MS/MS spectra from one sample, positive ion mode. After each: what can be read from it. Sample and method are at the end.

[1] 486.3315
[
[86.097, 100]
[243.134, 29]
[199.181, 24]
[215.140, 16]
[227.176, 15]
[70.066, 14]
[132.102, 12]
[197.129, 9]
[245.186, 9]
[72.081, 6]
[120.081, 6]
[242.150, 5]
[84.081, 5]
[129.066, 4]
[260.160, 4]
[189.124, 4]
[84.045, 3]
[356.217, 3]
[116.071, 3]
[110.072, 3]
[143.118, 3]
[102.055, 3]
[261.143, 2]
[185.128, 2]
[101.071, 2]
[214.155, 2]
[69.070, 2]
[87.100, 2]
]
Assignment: Likely formula C23H43N5O6 ([M+H]+, ion C23H44N5O6+). Eluted at 165 s.
Assigned peaks: 70.066 C4H8N+; 72.081 C4H10N+; 84.081 C5H10N+; 86.097 C5H12N+; 129.066 C5H9N2O2+; 132.102 C6H14NO2+; 197.129 C10H17N2O2+; 199.181 C11H23N2O+; 215.140 C10H19N2O3+; 227.176 C12H23N2O2+; 242.150 C11H20N3O3+; 243.134 C11H19N2O4+; 245.186 C12H25N2O3+

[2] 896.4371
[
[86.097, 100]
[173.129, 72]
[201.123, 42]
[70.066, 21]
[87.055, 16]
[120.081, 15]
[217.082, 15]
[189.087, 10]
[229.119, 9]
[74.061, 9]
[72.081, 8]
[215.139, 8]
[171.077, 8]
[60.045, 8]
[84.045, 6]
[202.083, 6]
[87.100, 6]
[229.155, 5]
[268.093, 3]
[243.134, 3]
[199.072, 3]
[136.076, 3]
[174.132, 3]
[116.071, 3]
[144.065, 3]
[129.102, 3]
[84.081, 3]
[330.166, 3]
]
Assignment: Best ion formula, uncertain: C39H62N9O15+. Eluted at 168 s.
Assigned peaks: 60.045 C2H6NO+; 70.066 C4H8N+; 72.081 C4H10N+; 74.061 C3H8NO+; 84.045 C4H6NO+; 86.097 C5H12N+; 87.055 C3H7N2O+; 171.077 C7H11N2O3+; 173.129 C8H17N2O2+; 201.123 C9H17N2O3+; 215.139 C10H19N2O3+; 229.155 C11H21N2O3+

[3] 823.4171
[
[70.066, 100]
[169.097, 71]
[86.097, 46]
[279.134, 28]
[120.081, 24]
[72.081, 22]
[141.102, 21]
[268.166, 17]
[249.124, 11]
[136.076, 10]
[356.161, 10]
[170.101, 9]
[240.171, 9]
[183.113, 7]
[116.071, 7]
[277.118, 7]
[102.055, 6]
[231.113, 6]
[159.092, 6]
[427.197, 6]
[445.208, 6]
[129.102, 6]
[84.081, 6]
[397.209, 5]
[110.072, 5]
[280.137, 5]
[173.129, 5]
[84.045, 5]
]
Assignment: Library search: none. No confident formula. Fragments with one fitting formula: 116.071 C5H10NO2+, 102.055 C4H8NO2+, 86.097 C5H12N+, 84.081 C5H10N+, 72.081 C4H10N+, 70.066 C4H8N+. Eluted at 168 s.

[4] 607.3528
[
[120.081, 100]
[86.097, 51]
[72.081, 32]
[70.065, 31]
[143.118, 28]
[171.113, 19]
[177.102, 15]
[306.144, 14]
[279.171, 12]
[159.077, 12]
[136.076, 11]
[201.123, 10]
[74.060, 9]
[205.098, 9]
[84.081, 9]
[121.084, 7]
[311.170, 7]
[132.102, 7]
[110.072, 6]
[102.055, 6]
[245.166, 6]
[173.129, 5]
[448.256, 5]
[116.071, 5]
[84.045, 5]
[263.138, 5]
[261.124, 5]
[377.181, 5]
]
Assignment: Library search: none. No confident formula. Fragments with one fitting formula: 116.071 C5H10NO2+, 102.055 C4H8NO2+, 86.097 C5H12N+, 84.081 C5H10N+, 84.045 C4H6NO+, 74.060 C3H8NO+, 72.081 C4H10N+, 70.065 C4H8N+. Eluted at 168 s.

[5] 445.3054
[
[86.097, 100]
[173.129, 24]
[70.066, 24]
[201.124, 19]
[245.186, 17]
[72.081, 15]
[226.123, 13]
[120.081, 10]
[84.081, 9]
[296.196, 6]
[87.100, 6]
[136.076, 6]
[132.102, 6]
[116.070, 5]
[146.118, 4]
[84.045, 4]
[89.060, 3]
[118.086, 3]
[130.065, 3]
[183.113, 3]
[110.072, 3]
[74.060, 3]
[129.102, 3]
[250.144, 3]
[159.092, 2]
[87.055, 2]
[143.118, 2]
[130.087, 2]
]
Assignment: Likely formula C21H40N4O6 ([M+H]+, ion C21H41N4O6+). A better scan would help confirm this. Eluted at 170 s.
Assigned peaks: 70.066 C4H8N+; 72.081 C4H10N+; 84.081 C5H10N+; 86.097 C5H12N+; 116.070 C5H10NO2+; 132.102 C6H14NO2+; 136.076 C8H10NO+; 146.118 C7H16NO2+; 173.129 C8H17N2O2+; 201.124 C9H17N2O3+; 226.123 C15H16NO+; 245.186 C12H25N2O3+; 296.196 C15H26N3O3+ loss of C6H15NO3

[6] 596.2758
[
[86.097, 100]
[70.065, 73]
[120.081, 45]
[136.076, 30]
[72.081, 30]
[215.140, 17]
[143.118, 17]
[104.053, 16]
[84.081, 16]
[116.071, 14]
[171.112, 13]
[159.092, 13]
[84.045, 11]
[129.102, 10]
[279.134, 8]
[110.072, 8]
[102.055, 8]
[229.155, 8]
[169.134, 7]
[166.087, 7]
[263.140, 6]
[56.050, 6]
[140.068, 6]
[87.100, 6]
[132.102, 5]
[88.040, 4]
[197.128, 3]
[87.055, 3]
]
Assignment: Composition C27H42N5O8S+; not identified further. Likely class: Polypeptides. A better scan would help confirm this. Eluted at 171 s.
Assigned peaks: 56.050 C3H6N+; 70.065 C4H8N+; 72.081 C4H10N+; 84.045 C4H6NO+; 84.081 C5H10N+; 86.097 C5H12N+; 102.055 C4H8NO2+; 104.053 C4H10NS+; 110.072 C5H8N3+; 116.071 C5H10NO2+; 132.102 C6H14NO2+; 136.076 C8H10NO+; 143.118 C7H15N2O+; 159.092 C10H11N2+; 166.087 C9H12NO2+; 169.134 C9H17N2O+; 171.112 C8H15N2O2+; 215.140 C10H19N2O3+; 229.155 C11H21N2O3+; 263.140 C14H19N2O3+; 279.134 C14H19N2O4+

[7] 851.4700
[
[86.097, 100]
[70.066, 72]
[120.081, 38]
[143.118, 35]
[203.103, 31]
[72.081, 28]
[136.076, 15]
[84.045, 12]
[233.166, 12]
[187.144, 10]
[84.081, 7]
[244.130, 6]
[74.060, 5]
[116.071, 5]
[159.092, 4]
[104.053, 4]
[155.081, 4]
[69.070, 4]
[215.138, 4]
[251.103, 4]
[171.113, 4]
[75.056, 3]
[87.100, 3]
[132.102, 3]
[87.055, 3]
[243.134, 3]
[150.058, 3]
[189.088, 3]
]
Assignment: Likely formula C24H31N3O4 ([2M+H]+, ion C48H63N6O8+). This ion alone may not settle the call. Eluted at 173 s.
Assigned peaks: 69.070 C5H9+; 70.066 C4H8N+; 72.081 C4H10N+; 74.060 C3H8NO+; 84.045 C4H6NO+; 84.081 C5H10N+; 86.097 C5H12N+; 116.071 C5H10NO2+; 136.076 C8H10NO+; 143.118 C7H15N2O+; 155.081 C7H11N2O2+; 159.092 C10H11N2+; 187.144 C9H19N2O2+; 215.138 C10H19N2O3+; 233.166 C14H21N2O+; 244.130 C10H18N3O4+

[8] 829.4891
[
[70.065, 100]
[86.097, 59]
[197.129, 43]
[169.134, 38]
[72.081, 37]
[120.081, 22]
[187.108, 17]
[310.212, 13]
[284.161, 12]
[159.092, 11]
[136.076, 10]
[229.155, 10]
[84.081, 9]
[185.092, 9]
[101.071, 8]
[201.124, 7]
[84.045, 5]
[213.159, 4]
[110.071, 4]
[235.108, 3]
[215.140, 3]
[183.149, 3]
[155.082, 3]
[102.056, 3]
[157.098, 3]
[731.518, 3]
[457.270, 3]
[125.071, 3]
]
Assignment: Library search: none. No confident formula. Fragments with one fitting formula: 101.071 C4H9N2O+, 86.097 C5H12N+, 84.081 C5H10N+, 72.081 C4H10N+, 70.065 C4H8N+. Eluted at 174 s.

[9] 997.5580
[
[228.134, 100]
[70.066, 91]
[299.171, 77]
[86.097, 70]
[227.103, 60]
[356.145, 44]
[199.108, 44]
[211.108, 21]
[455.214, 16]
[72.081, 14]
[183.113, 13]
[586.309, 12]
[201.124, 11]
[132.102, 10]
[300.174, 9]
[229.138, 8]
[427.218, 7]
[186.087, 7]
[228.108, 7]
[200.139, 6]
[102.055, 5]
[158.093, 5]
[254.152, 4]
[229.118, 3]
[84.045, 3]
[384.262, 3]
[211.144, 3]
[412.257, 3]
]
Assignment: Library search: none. No confident formula. Fragments with one fitting formula: 102.055 C4H8NO2+, 86.097 C5H12N+, 72.081 C4H10N+, 70.066 C4H8N+. Eluted at 175 s.

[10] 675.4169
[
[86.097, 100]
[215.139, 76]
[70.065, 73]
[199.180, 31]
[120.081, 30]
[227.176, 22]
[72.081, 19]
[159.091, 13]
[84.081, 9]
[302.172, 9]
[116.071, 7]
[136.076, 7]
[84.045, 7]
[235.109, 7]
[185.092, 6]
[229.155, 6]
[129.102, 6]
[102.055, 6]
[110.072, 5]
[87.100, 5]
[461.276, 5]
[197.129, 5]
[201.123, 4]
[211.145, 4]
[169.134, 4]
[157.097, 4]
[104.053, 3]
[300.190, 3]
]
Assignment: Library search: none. No confident formula. Fragments with one fitting formula: 159.091 C10H11N2+, 116.071 C5H10NO2+, 102.055 C4H8NO2+, 86.097 C5H12N+, 84.081 C5H10N+, 84.045 C4H6NO+, 72.081 C4H10N+, 70.065 C4H8N+. Eluted at 175 s.

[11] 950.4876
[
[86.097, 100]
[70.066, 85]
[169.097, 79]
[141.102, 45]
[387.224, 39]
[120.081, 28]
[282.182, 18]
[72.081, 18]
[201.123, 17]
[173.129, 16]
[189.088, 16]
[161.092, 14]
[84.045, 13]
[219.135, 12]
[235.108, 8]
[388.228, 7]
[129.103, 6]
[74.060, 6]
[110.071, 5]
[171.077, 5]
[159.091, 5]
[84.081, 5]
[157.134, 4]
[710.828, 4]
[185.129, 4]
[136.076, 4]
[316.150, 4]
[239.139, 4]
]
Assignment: Best ion formula, uncertain: C44H72N9O10S2+. This ion alone may not settle the call. Eluted at 176 s.
Assigned peaks: 70.066 C4H8N+; 72.081 C4H10N+; 74.060 C3H8NO+; 84.045 C4H6NO+; 84.081 C5H10N+; 86.097 C5H12N+; 110.071 C5H8N3+; 136.076 C8H10NO+; 141.102 C7H13N2O+; 157.134 C8H17N2O+; 159.091 C10H11N2+; 161.092 C6H13N2O3+; 171.077 C7H11N2O3+; 173.129 C8H17N2O2+; 185.129 C9H17N2O2+; 201.123 C9H17N2O3+

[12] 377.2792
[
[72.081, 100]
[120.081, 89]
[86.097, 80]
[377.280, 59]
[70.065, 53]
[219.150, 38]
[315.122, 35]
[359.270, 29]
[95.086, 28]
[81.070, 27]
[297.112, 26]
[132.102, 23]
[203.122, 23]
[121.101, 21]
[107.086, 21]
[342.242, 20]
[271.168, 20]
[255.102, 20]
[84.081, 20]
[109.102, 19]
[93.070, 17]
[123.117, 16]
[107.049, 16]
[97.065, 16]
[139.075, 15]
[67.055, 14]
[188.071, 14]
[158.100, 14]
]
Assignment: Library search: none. Candidate ion formulas, none certain: C22H37N2O3+ 0.87. The first would be C22H36N2O3 as [M+H]+. Assuming C22H37N2O3+: assigned ions: 359.270 C22H35N2O2+, 342.242 C22H32NO2+, 219.150 C13H19N2O+, 188.071 C11H10NO2+, 139.075 C8H11O2+, 132.102 C6H14NO2+, 123.117 C9H15+, 121.101 C9H13+, 109.102 C8H13+, 107.086 C8H11+, 107.049 C7H7O+, 97.065 C6H9O+, 95.086 C7H11+, 93.070 C7H9+, 86.097 C5H12N+, 84.081 C5H10N+, 81.070 C6H9+, 72.081 C4H10N+, 70.065 C4H8N+, 67.055 C5H7+. Precursor loses H2O to 359.270, H2O + NH3 to 342.242. Eluted at 176 s.

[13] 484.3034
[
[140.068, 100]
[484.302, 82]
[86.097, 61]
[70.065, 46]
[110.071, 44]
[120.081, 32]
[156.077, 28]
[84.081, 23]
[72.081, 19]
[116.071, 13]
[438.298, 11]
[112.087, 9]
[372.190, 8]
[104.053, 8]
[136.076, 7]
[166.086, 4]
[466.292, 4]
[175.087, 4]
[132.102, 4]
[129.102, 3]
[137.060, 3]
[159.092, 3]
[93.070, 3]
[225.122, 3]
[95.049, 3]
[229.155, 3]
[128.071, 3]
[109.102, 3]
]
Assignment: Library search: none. No confident formula. Precursor loses CH2O2 to 438.298. Fragments with one fitting formula: 116.071 C5H10NO2+, 86.097 C5H12N+, 84.081 C5H10N+, 72.081 C4H10N+, 70.065 C4H8N+. Eluted at 178 s.

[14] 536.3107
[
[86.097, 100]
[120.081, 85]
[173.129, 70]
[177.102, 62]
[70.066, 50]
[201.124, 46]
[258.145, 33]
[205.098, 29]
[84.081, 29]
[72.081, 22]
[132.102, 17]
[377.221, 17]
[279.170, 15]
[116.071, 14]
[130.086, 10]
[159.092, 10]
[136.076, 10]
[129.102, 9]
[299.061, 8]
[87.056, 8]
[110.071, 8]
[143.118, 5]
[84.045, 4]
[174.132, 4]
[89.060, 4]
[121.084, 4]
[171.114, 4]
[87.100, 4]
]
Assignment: Best ion formula, uncertain: C26H42N5O7+. This ion alone may not settle the call. Eluted at 182 s.
Assigned peaks: 70.066 C4H8N+; 72.081 C4H10N+; 84.045 C4H6NO+; 84.081 C5H10N+; 86.097 C5H12N+; 87.056 C3H7N2O+; 110.071 C5H8N3+; 116.071 C5H10NO2+; 130.086 C6H12NO2+; 132.102 C6H14NO2+; 136.076 C8H10NO+; 143.118 C7H15N2O+; 159.092 C10H11N2+; 173.129 C8H17N2O2+; 177.102 C10H13N2O+; 201.124 C9H17N2O3+; 205.098 C11H13N2O2+; 258.145 C11H20N3O4+; 279.170 C15H23N2O3+; 299.061 C10H11N4O7+

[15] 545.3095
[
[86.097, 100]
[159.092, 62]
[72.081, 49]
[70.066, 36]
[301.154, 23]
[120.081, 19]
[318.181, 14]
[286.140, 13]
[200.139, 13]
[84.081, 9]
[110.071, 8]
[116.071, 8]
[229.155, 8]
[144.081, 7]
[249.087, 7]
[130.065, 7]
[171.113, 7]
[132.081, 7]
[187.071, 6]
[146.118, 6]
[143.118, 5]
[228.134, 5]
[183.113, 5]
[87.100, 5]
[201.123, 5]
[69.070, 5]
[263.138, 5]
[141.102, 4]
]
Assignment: Likely formula C27H40N6O6 ([M+H]+, ion C27H41N6O6+). Eluted at 182 s.
Possible structures for C27H40N6O6 [M+H]+ (probability): CC(C)CC(NC(=O)C(Cc1c[nH]c2ccccc12)NC(=O)C(NC(=O)C(N)CCC(N)=O)C(C)C)C(=O)O (in silico) (11%); CCC(C)C(NC(=O)C(Cc1c[nH]c2ccccc12)NC(=O)C(NC(=O)C(N)CCC(N)=O)C(C)C)C(=O)O (in silico) (4%); none of these (85%)
Assigned peaks: 69.070 C5H9+; 70.066 C4H8N+; 72.081 C4H10N+; 84.081 C5H10N+; 86.097 C5H12N+; 110.071 C5H8N3+; 116.071 C5H10NO2+; 130.065 C9H8N+; 132.081 C9H10N+; 141.102 C7H13N2O+; 143.118 C7H15N2O+; 144.081 C10H10N+; 146.118 C7H16NO2+; 159.092 C10H11N2+; 171.113 C8H15N2O2+; 183.113 C9H15N2O2+; 187.071 C7H11N2O4+; 200.139 C9H18N3O2+; 201.123 C9H17N2O3+; 228.134 C10H18N3O3+; 229.155 C11H21N2O3+; 286.140 C12H20N3O5+; 318.181 C17H24N3O3+

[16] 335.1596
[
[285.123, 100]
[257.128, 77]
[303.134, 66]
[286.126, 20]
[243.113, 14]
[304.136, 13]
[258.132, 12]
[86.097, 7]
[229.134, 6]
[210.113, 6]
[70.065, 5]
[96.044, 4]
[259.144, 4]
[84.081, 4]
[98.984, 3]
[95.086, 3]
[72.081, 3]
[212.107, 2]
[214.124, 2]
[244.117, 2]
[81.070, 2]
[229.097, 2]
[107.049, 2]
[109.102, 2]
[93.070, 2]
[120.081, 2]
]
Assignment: Best ion formula, uncertain: C17H23N2O5+. Eluted at 184 s.
Assigned peaks: 70.065 C4H8N+; 86.097 C5H12N+; 210.113 C11H16NO3+ loss of C6H7NO2; 229.134 C14H17N2O+ loss of C3H6O4; 243.113 C14H15N2O2+ loss of C3H8O3; 257.128 C15H17N2O2+ loss of C2H6O3; 285.123 C16H17N2O3+ loss of CH6O2; 303.134 C16H19N2O4+ loss of CH4O

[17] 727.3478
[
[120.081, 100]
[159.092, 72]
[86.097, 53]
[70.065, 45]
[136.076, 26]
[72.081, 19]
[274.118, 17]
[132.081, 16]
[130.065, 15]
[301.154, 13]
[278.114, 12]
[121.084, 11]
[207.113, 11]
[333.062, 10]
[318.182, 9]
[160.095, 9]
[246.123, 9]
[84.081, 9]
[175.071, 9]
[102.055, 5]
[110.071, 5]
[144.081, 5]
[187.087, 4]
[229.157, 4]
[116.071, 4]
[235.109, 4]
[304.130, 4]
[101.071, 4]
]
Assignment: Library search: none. No confident formula. Fragments with one fitting formula: 159.092 C10H11N2+, 144.081 C10H10N+, 132.081 C9H10N+, 130.065 C9H8N+, 102.055 C4H8NO2+, 86.097 C5H12N+, 84.081 C5H10N+, 72.081 C4H10N+, 70.065 C4H8N+. Eluted at 186 s.

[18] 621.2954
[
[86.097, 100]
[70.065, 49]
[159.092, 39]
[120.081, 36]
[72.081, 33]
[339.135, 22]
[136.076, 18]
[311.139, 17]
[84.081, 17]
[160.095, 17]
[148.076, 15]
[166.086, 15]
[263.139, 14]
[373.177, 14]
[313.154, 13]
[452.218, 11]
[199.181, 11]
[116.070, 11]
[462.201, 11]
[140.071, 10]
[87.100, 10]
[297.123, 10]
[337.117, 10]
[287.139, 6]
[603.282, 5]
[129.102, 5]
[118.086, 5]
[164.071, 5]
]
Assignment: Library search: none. Candidate ion formulas, none certain: C38H41N2O6+ 0.16. Fragments with one fitting formula: 159.092 C10H11N2+, 116.070 C5H10NO2+, 86.097 C5H12N+, 84.081 C5H10N+, 72.081 C4H10N+, 70.065 C4H8N+. Eluted at 191 s.

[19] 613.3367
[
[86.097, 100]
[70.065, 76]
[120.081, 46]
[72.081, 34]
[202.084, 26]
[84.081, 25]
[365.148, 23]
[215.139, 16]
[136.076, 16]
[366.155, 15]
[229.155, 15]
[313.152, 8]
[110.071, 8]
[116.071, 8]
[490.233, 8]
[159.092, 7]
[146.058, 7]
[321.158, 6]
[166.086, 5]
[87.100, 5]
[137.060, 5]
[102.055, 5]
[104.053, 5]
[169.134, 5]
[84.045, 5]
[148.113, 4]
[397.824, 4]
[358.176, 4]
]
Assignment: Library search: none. No confident formula. Fragments with one fitting formula: 116.071 C5H10NO2+, 86.097 C5H12N+, 84.081 C5H10N+, 72.081 C4H10N+, 70.065 C4H8N+. Eluted at 191 s.

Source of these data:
Sample origin: Mus musculus
Instrument: QExactive
Sample metadata: strain: DBA/2J; material: feces; time: 2 weeks
Study: Mouse Paroxetine administration
Keywords: fecal metabolome, paroxetine, mouse
